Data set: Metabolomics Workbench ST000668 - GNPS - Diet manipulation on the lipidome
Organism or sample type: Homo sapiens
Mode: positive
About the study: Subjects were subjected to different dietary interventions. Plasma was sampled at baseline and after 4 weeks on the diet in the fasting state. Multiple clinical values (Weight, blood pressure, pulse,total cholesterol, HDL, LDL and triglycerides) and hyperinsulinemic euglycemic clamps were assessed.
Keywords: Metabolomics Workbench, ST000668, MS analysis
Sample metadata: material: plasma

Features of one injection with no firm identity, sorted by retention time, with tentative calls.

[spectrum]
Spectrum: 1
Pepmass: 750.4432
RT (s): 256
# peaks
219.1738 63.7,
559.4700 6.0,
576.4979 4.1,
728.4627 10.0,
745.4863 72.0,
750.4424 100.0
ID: Tentative composition C44H61N3NaO6+.

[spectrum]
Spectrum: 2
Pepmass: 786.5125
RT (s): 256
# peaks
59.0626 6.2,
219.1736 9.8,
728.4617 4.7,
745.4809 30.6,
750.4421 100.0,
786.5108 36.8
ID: Tentative composition C46H68N5O6+. This ion alone may not settle the call. Much of the strong signal is not assigned to this ion.

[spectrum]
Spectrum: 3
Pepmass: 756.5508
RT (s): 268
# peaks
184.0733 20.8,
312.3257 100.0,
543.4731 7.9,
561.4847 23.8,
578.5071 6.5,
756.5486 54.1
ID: Tentative composition C42H79NO8P+. Likely class: Glycerophospholipids. Confidence 0.80.

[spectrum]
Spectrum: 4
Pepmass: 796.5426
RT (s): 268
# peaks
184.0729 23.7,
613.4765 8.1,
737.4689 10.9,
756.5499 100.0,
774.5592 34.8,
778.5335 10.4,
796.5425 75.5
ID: Losses from the precursor: H2O to 778.5335, C3H9N to 737.4689.

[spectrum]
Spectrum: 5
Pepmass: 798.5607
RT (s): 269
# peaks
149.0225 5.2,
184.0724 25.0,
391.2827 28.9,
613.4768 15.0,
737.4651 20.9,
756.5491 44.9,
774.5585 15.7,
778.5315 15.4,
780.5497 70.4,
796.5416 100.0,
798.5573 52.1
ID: Losses from the precursor: H2O to 780.5497, C2H2O to 756.5491.

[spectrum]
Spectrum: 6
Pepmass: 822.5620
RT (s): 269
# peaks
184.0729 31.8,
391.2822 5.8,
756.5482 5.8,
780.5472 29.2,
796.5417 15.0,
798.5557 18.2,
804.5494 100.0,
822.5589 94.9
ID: Fragment formulas: 804.5494 C46H79NO8P+, 391.2822 C24H39O4+, 184.0729 C5H15NO4P+. A weak lead: PC 38:6;O, C46H80NO9P, [M+H]+. Confidence 0.60.

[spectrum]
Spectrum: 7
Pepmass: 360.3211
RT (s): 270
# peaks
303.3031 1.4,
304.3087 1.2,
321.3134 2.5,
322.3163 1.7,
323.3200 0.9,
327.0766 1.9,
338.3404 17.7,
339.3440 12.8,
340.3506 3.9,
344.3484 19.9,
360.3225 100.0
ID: Tentative composition C22H43NNaO+. A better scan would help confirm this.

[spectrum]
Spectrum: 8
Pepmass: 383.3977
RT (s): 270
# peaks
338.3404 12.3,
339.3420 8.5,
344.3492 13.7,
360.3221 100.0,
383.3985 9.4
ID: Losses from the precursor: C2H7N to 338.3404. Composition C24H51N2O+; not identified further. A better scan would help confirm this. Much of the strong signal is not assigned to this ion.
